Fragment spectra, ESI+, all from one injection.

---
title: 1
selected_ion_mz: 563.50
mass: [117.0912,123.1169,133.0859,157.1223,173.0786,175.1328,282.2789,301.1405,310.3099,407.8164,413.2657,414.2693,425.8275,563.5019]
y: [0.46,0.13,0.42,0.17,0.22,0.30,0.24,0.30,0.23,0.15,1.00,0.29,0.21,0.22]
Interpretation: Fragments with one fitting formula: 123.1169 C9H15+. Observed at 3722 s.

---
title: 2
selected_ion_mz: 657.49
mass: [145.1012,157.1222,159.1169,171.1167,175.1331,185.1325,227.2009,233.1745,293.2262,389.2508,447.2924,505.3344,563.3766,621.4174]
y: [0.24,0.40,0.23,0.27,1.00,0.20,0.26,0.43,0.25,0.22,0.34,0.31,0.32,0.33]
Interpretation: Fragments with one fitting formula: 159.1169 C12H15+, 145.1012 C11H13+. Observed at 3724 s.

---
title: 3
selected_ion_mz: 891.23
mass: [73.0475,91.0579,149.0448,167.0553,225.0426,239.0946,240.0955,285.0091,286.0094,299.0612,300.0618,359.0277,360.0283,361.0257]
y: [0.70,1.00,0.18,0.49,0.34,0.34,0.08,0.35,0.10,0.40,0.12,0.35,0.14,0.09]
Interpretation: Likely siloxane background ion. Confidence 0.95. Observed at 3725 s.

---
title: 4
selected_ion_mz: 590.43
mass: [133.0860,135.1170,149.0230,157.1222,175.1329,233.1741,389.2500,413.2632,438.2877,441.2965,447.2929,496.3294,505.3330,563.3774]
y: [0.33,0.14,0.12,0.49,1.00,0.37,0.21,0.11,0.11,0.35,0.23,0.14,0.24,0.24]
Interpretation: Fragments with one fitting formula: 135.1170 C10H15+. Observed at 3725 s.

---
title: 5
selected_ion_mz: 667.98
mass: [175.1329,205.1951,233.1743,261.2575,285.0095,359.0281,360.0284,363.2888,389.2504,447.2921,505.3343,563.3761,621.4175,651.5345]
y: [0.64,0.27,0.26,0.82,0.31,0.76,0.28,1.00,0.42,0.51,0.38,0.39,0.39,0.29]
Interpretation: No annotation. Observed at 3726 s.

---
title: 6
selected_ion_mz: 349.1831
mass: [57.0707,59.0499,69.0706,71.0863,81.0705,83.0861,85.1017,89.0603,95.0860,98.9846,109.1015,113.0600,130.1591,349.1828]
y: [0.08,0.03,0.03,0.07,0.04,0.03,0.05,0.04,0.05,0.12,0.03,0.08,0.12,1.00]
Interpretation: Fragments with one fitting formula: 130.1591 C8H20N+, 113.0600 C6H9O2+, 109.1015 C8H13+, 95.0860 C7H11+, 89.0603 C4H9O2+, 85.1017 C6H13+, 83.0861 C6H11+, 81.0705 C6H9+, 71.0863 C5H11+, 69.0706 C5H9+, 59.0499 C3H7O+, 57.0707 C4H9+. Observed at 3728 s.

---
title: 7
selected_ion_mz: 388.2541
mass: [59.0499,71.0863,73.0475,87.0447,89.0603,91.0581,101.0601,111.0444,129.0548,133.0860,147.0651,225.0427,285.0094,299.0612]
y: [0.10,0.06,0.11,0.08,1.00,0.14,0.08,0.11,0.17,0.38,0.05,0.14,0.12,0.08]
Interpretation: Fragments with one fitting formula: 111.0444 C6H7O2+, 101.0601 C5H9O2+, 89.0603 C4H9O2+, 87.0447 C4H7O2+, 71.0863 C5H11+, 59.0499 C3H7O+. Observed at 3733 s.

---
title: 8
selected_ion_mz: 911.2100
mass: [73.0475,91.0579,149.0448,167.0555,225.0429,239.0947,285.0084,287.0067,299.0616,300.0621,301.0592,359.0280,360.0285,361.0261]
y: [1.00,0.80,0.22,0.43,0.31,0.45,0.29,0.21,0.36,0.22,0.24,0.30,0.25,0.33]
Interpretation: Not annotated. Observed at 3734 s.

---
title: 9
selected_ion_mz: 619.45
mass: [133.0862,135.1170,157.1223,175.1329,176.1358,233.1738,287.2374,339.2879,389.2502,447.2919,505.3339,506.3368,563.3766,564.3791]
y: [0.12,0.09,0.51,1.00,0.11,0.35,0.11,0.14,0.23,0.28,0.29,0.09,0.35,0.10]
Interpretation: Fragments with one fitting formula: 135.1170 C10H15+. Observed at 3735 s.

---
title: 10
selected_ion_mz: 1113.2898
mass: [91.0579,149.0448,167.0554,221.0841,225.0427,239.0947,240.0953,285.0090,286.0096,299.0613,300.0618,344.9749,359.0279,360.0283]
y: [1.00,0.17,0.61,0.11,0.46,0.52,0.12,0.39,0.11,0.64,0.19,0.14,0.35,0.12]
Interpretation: Likely siloxane background ion. Confidence 0.95. Observed at 3736 s.

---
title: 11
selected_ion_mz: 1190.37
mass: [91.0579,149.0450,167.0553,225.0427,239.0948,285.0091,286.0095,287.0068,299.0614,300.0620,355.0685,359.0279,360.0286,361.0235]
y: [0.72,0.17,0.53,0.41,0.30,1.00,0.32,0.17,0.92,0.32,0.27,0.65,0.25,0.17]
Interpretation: Likely siloxane background ion. Confidence 0.95. Observed at 3737 s.

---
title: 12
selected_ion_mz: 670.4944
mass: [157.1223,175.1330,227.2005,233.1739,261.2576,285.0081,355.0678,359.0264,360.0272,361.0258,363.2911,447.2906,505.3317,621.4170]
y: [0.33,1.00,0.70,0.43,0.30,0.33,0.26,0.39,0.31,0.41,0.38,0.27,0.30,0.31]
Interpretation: Unknown. Observed at 3738 s.

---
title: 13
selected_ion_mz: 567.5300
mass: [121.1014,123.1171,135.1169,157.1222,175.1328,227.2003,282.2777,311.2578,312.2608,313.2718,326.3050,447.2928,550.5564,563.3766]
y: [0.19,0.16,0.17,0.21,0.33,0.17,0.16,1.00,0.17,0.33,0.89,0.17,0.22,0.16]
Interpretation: Fragments with one fitting formula: 135.1169 C10H15+, 123.1171 C9H15+, 121.1014 C9H13+. Observed at 3738 s.

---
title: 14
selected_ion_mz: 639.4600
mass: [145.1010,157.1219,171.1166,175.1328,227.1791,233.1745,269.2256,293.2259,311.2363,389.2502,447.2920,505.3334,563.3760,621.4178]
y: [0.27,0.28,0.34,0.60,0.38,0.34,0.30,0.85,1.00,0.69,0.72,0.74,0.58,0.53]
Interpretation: Not annotated. Observed at 3740 s.

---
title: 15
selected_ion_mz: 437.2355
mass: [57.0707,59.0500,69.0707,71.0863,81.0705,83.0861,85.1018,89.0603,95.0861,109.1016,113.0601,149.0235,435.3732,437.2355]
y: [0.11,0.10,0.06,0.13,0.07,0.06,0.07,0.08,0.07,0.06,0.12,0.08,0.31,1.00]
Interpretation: Fragments with one fitting formula: 113.0601 C6H9O2+, 109.1016 C8H13+, 95.0861 C7H11+, 89.0603 C4H9O2+, 85.1018 C6H13+, 83.0861 C6H11+, 81.0705 C6H9+, 71.0863 C5H11+, 69.0707 C5H9+, 59.0500 C3H7O+, 57.0707 C4H9+. Observed at 3740 s.

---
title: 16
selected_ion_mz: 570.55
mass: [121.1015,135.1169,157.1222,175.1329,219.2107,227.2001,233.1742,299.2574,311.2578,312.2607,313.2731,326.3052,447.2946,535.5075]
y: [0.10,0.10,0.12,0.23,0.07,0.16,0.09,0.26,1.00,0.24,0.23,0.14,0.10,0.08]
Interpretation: Fragments with one fitting formula: 135.1169 C10H15+, 121.1015 C9H13+. Observed at 3745 s.

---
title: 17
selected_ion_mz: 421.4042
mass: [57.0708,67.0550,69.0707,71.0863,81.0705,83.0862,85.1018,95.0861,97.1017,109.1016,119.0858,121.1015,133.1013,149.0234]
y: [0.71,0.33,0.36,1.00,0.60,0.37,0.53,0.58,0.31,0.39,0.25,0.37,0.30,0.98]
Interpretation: Fragments with one fitting formula: 121.1015 C9H13+, 119.0858 C9H11+, 109.1016 C8H13+, 97.1017 C7H13+, 95.0861 C7H11+, 85.1018 C6H13+, 83.0862 C6H11+, 81.0705 C6H9+, 71.0863 C5H11+, 69.0707 C5H9+, 67.0550 C5H7+, 57.0708 C4H9+. Observed at 3745 s.

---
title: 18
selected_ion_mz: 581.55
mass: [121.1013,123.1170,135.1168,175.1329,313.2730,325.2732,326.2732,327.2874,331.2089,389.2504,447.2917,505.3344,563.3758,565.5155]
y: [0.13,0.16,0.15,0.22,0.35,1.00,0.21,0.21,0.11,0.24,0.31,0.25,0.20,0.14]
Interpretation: Fragments with one fitting formula: 135.1168 C10H15+, 123.1170 C9H15+, 121.1013 C9H13+. Observed at 3745 s.

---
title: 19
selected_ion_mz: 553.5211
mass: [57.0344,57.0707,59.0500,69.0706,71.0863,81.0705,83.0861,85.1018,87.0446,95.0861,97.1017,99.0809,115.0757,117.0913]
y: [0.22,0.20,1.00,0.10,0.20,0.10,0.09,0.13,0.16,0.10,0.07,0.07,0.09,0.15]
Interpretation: Fragments with one fitting formula: 117.0913 C6H13O2+, 115.0757 C6H11O2+, 99.0809 C6H11O+, 97.1017 C7H13+, 95.0861 C7H11+, 87.0446 C4H7O2+, 85.1018 C6H13+, 83.0861 C6H11+, 81.0705 C6H9+, 71.0863 C5H11+, 69.0706 C5H9+, 59.0500 C3H7O+, 57.0707 C4H9+, 57.0344 C3H5O+. Observed at 3747 s.

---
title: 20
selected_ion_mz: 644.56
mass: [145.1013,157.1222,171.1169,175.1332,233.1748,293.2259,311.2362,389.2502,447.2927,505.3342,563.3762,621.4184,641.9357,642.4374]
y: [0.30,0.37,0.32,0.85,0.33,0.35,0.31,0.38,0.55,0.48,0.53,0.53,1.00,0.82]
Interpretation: Fragments with one fitting formula: 171.1169 C13H15+, 145.1013 C11H13+. Observed at 3748 s.

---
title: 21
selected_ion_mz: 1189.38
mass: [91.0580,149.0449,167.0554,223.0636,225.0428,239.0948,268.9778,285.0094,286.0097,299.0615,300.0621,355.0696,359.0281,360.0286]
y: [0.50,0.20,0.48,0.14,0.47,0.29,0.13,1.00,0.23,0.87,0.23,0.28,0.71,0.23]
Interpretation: Likely siloxane background ion. Confidence 0.95. Observed at 3749 s.

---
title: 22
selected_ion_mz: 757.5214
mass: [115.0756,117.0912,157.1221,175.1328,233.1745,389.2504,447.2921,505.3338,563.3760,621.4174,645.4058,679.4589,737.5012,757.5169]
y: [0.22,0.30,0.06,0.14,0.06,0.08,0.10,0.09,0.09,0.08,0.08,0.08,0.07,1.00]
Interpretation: Fragments with one fitting formula: 115.0756 C6H11O2+. Observed at 3751 s.

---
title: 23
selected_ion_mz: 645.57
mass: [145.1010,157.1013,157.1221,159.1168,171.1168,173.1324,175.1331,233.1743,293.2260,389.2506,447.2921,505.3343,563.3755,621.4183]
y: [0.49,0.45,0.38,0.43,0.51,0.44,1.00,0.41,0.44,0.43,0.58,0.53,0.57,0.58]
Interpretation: Fragments with one fitting formula: 159.1168 C12H15+, 157.1013 C12H13+. Observed at 3753 s.

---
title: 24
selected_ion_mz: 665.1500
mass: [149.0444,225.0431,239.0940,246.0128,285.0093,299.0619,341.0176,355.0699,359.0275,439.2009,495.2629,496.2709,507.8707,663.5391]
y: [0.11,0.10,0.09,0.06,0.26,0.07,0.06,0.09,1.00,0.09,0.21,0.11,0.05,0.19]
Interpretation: Likely siloxane background ion. Confidence 0.95. Observed at 3753 s.

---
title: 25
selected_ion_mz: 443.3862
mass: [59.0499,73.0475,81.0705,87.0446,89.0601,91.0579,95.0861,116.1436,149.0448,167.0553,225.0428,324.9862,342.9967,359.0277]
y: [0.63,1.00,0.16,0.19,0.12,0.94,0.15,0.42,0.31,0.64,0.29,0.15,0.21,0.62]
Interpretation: Fragments with one fitting formula: 116.1436 C7H18N+, 95.0861 C7H11+, 89.0601 C4H9O2+, 87.0446 C4H7O2+, 81.0705 C6H9+, 59.0499 C3H7O+. Observed at 3754 s.

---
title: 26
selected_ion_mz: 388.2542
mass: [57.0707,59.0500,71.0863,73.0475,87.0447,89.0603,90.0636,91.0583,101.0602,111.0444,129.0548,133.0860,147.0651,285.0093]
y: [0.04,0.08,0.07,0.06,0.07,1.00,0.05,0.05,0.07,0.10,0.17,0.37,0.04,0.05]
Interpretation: Fragments with one fitting formula: 111.0444 C6H7O2+, 101.0602 C5H9O2+, 89.0603 C4H9O2+, 87.0447 C4H7O2+, 71.0863 C5H11+, 59.0500 C3H7O+. Observed at 3757 s.

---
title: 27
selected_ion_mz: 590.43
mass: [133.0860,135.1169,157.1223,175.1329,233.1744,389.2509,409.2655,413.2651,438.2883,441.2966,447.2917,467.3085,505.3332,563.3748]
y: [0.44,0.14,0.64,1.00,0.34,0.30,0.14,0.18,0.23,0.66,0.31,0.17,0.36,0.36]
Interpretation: Fragments with one fitting formula: 135.1169 C10H15+. Observed at 3758 s.

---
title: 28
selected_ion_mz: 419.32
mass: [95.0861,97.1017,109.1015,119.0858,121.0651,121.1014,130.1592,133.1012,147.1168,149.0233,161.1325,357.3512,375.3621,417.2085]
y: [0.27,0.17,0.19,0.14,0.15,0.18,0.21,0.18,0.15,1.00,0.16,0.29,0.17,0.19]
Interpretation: Fragments with one fitting formula: 147.1168 C11H15+, 130.1592 C8H20N+, 121.1014 C9H13+, 121.0651 C8H9O+, 119.0858 C9H11+, 109.1015 C8H13+, 97.1017 C7H13+, 95.0861 C7H11+. Observed at 3760 s.

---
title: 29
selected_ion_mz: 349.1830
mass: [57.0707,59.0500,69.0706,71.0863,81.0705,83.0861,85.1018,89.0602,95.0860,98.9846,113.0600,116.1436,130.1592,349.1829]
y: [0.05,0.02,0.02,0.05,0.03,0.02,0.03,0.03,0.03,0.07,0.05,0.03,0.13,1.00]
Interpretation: Fragments with one fitting formula: 130.1592 C8H20N+, 116.1436 C7H18N+, 113.0600 C6H9O2+, 95.0860 C7H11+, 89.0602 C4H9O2+, 85.1018 C6H13+, 83.0861 C6H11+, 81.0705 C6H9+, 71.0863 C5H11+, 69.0706 C5H9+, 59.0500 C3H7O+, 57.0707 C4H9+. Observed at 3760 s.

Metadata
Organism or sample type: Theonella swinhoei
MS platform: Q Exactive
Preparation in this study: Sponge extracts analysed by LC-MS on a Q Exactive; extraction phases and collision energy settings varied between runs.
Dataset: Theonella swinhoei (white chemotype)
